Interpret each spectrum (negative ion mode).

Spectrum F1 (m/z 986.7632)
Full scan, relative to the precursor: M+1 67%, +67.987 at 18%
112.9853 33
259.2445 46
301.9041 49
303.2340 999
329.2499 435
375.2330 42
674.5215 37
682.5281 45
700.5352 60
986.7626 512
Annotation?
C59H105NO8P-; most likely C59H106NO8P as [M-H]-. No structure assigned. Estimated probability 0.80. Retention time: 14.4 min. Energy setting: 25.
Assigned peaks: 986.7626 C59H105NO8P- (precursor); 329.2499 C22H33O2-; 303.2340 C20H31O2-; 259.2445 C19H31-
Possible structures for C59H106NO8P [M-H]- (probability): 0.20 CCC=CCC=CCC=CCC=CCCCCCCC(=O)OC(COC=CCCCCCCCCC=CCCCCCC)COP(=O)(O)OCCNC(=O)CCCCCCCCCCCCCCC; 0.11 CCC=CCC=CCC=CCC=CCCCCCCC(=O)OC(COC=CCCCCCCCCCCCCCC)COP(=O)(O)OCCNC(=O)CCCCCCCC=CCCCCCCCC; 0.03 CCCCCC=CCC=CCC=CCC=CCCCC(=O)OC(COC=CCCCCCCCCC=CCCCCCCCC)COP(=O)(O)OCCNC(=O)CCCCCCCCCCCCC; 0.66 not listed

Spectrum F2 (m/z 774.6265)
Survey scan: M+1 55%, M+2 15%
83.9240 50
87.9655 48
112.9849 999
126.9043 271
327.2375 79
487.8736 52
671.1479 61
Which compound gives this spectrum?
Ion formula probably C45H85NNaO7-. This ion alone may not settle the call. Retention time: 14.5 min. Energy setting: 25.

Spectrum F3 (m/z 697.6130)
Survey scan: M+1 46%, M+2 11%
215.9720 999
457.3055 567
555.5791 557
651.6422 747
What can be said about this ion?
Likely inorganic or metal-containing ion. Estimated probability 0.65. Retention time: 14.6 min. Energy setting: 25.

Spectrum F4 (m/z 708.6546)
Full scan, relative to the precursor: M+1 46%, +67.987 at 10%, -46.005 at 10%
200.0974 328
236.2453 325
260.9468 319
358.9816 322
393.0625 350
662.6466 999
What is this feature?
Ion formula probably C44H86NO5-. Much of the strong signal is not assigned to this ion. Retention time: 15.0 min. Energy setting: 25.

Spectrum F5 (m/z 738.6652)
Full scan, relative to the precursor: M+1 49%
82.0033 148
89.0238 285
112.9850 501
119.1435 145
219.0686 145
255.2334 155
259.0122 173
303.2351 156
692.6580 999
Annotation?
Ion formula probably C45H88NO6-. A better scan would help confirm this. Estimated probability 0.79. Retention time: 14.5 min. Energy setting: 25.
Assigned peaks: 692.6580 C44H86NO4- loss of CH2O2; 255.2334 C16H31O2-; 89.0238 C3H5O3-

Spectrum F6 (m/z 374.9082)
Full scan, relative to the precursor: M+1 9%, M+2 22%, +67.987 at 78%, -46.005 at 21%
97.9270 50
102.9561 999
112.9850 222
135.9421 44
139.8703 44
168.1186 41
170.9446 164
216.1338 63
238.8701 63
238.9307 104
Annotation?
Reads as salt cluster ion (C5H5O10ClNa5-). A better scan would help confirm this. Estimated probability 0.95. Retention time: 14.9 min. Energy setting: 25.

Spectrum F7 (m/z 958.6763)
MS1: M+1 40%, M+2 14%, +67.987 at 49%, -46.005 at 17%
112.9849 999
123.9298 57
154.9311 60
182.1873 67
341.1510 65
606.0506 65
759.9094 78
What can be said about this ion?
Ion formula probably C50H98NNaO12P-. This ion alone may not settle the call. Retention time: 14.7 min. Energy setting: 25.

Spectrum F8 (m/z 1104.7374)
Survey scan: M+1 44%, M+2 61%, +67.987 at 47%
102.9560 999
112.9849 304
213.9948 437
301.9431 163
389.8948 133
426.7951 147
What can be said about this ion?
Ion formula probably C57H108ClNNaO15-. This ion alone may not settle the call. Retention time: 14.7 min. Energy setting: 25.

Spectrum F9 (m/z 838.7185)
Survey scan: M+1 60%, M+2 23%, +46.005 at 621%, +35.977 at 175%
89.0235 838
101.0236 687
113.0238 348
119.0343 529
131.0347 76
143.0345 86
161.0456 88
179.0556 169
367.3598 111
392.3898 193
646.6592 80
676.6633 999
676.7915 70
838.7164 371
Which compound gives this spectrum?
C50H96NO8-; most likely C50H97NO8 as [M-H]-. No structure assigned. Retention time: 15.0 min. Energy setting: 25.

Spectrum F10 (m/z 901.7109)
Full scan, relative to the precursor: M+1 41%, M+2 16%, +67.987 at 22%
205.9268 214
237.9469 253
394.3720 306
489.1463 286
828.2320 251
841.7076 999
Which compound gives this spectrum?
Composition C51H99NO9P-; not identified further. What was isolated is the M+1 isotope of that ion. Retention time: 15.1 min. Energy setting: 25.

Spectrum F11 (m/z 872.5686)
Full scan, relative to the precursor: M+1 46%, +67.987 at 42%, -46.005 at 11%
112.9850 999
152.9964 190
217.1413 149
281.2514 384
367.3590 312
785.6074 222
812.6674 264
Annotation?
Ion formula probably C46H83NO12P-. Much of the strong signal is not assigned to this ion. Retention time: 14.9 min. Energy setting: 25.

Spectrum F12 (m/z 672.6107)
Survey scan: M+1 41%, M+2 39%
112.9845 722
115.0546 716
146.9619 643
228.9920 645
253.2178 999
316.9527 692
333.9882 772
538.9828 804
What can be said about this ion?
Likely inorganic or metal-containing ion. Estimated probability 0.65. Retention time: 15.0 min. Energy setting: 25.

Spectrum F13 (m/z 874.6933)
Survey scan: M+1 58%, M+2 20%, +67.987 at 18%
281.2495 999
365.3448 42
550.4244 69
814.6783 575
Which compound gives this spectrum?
A weak lead: PC O-40:1, C48H96NO7P, [M+HCOO]-. Estimated probability 0.67. Retention time: 14.6 min. Energy setting: 25.
Assigned peaks: 550.4244 C29H61NO6P-; 365.3448 C24H45O2-; 281.2495 C18H33O2-

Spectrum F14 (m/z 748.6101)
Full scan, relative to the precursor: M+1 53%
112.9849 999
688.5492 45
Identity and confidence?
Composition C43H81F3NO5-; not identified further. This ion alone may not settle the call. Retention time: 14.7 min. Energy setting: 25.

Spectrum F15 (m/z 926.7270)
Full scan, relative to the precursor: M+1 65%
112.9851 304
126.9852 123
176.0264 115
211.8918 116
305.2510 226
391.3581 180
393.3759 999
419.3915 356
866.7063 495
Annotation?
A weak lead: PC O-44:3, C52H100NO7P, [M+HCOO]-. Estimated probability 0.61. Retention time: 15.1 min. Energy setting: 25.
Assigned peaks: 866.7063 C51H97NO7P- loss of C2H4O2; 419.3915 C28H51O2-; 393.3759 C26H49O2-

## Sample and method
Sample origin: Homo sapiens
Instrument: ABI Sciex 6600 TripleTOF
Study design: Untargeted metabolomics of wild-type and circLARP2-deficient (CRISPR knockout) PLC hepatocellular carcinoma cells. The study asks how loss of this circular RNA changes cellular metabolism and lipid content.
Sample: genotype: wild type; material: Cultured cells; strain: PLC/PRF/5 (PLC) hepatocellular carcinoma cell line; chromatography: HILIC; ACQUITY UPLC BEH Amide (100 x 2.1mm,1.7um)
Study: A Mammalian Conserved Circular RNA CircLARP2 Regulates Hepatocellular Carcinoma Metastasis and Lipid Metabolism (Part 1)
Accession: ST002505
